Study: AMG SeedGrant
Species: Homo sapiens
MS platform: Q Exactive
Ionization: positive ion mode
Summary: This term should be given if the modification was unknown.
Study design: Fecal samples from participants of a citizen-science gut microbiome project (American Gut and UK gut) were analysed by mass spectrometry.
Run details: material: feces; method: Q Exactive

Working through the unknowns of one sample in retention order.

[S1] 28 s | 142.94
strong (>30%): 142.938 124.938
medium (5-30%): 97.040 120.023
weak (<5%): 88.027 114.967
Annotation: Likely inorganic or metal-containing ion. A better scan would help confirm this. (p = 0.78)

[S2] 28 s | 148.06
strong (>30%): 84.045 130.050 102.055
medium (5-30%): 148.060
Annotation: Small ions: 130.050 C5H8NO3+, 102.055 C4H8NO2+, 84.045 C4H6NO+.

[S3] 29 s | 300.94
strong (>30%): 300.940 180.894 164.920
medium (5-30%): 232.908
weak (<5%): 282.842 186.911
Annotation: Likely inorganic or metal-containing ion. (p = 0.80)
